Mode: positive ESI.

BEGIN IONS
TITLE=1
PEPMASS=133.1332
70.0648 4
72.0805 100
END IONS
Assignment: Likely formula C6H16N2O ([M+H]+, ion C6H17N2O+). Class: Organonitrogen compounds. Confidence 0.87. RT = 514 s CE 35.
Chance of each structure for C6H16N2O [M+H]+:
- 2-(dimethylamino)-N,N-dimethylethanamine oxide, CN(C)CC[N+](C)(C)[O-] (in silico), p=0.06
- 2-[2-(dimethylamino)ethoxy]ethanamine, CN(C)CCOCCN, p=0.05
- none of these, p=0.89

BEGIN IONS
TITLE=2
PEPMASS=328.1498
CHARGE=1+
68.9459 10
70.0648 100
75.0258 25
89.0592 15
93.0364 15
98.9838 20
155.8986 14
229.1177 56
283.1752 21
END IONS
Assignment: Ranked ion formulas (unconfirmed): C14H22N3O6+ (score 0.13, explains 46%). The spectrum may be mixed. RT = 512 s CE 35.

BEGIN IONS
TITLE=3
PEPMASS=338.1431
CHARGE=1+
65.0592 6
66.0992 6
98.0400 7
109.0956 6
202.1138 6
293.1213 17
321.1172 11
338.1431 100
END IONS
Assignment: Mass differences fit NH3 to 321.1172, CH3NO to 293.1213. Composition C12H21N5NaO5+; not identified further. Another ion of the same compound would help confirm this. RT = 514 s CE 35.

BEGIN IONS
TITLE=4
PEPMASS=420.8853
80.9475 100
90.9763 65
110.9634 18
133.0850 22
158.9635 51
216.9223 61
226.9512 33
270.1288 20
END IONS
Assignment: Likely inorganic or metal-containing ion. Confidence 0.80. RT = 515 s CE 35.

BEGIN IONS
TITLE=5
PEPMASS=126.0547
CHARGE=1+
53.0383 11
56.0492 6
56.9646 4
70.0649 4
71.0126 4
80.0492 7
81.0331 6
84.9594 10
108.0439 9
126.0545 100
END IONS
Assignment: Mass differences fit H2O to 108.0439, CH3NO to 81.0331, CH2O2 to 80.0492. Fragments: 108.0439 C6H6NO+, 81.0331 C5H5O+, 80.0492 C5H6N+, 71.0126 C3H3O2+, 56.0492 C3H6N+, 53.0383 C4H5+. Likely formula C6H7NO2 ([M+H]+, ion C6H8NO2+). Confidence 0.75. RT = 513 s CE 35.
Chance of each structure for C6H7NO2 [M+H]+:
- 2-methyl-4H-1,4-oxazepin-5-one, CC1=CNC(=O)C=CO1, p=0.05
- 5-hydroxy-2-methyl-3H-pyridin-4-one, CC1=NC=C(O)C(=O)C1, p=0.04
- 5-hydroxy-6-methyl-3H-pyridin-4-one, CC1=C(O)C(=O)CC=N1, p=0.03
- none of these, p=0.88

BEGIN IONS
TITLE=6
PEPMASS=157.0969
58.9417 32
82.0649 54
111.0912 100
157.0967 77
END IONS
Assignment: Mass differences fit CH2O2 to 111.0912, C2H5NO2 to 82.0649. Likely formula C7H12N2O2 ([M+H]+, ion C7H13N2O2+). Confidence 0.86. RT = 514 s CE 35.
Chance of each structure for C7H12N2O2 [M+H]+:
- 2-(4-cyanobutylamino)acetic acid, N#CCCCCNCC(=O)O, p=0.15
- none of these, p=0.85

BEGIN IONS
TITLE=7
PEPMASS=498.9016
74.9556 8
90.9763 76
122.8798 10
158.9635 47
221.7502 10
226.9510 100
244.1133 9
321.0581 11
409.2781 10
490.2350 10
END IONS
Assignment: Likely salt cluster ion: C7H3O10F6Na6+. Confidence 0.96. RT = 515 s CE 35.

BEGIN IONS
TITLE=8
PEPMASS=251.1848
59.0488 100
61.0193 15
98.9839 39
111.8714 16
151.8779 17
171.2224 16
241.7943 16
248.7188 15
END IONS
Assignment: Tentative composition C12H27O5+. Some main peaks are unassigned, so the spectrum may be mixed. RT = 513 s CE 35.

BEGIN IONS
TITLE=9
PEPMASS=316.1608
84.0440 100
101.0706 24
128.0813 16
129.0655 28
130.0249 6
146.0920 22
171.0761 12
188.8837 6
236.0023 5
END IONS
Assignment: [M+H]+ of C12H21N5O5; probably N2-Acetyl-glutaminyl-glutamamide, CC(=O)NC(CCC(N)=O)C(=O)NC(CCC(N)=O)C(N)=O or a near isomer. Class: Carboxylic acids and derivatives. Confidence 0.77. RT = 514 s CE 35.
Chance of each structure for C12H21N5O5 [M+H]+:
- N2-Acetyl-glutaminyl-glutamamide, CC(=O)NC(CCC(N)=O)C(=O)NC(CCC(N)=O)C(N)=O, p=0.77
- none of these, p=0.23

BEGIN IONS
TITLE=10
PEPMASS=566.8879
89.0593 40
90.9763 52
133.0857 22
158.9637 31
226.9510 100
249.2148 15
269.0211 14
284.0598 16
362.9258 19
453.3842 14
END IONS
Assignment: Likely inorganic or metal-containing ion. Confidence 0.80. The spectrum may be mixed. RT = 516 s CE 35.

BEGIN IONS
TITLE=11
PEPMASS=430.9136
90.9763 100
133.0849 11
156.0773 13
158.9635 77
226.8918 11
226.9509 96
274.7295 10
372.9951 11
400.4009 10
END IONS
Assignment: Likely salt cluster ion: C6H6O12Na7+. Confidence 0.84. RT = 514 s CE 35.

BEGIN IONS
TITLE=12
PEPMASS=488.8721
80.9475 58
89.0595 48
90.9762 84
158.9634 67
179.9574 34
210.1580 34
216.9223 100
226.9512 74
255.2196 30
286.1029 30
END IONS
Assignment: Likely inorganic or metal-containing ion. This scan alone may not settle the call. Confidence 0.78. RT = 516 s CE 35.

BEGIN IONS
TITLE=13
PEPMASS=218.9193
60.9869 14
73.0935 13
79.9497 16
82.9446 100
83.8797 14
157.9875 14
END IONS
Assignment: Likely inorganic or metal-containing ion. Confidence 0.65. RT = 516 s CE 35.

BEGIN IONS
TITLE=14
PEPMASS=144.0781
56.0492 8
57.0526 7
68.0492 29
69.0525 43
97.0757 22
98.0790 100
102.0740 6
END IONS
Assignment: No confident match or formula. The spectrum may be mixed. RT = 515 s CE 35.

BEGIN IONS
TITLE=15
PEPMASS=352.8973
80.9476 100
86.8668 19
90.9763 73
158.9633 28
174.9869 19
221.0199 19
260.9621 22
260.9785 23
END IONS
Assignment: Likely inorganic or metal-containing ion. Confidence 0.80. RT = 515 s CE 35.

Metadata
Organism: Homo sapiens
Mass spectrometer: Obitrap ID-X Tribrid
Material: tibial bone
Method: HILIC, positive ESI, metabolomics
Decomposition stage: Skeletonised
Clinical group: deceased body donor
Time: 219 days post-mortem
Study: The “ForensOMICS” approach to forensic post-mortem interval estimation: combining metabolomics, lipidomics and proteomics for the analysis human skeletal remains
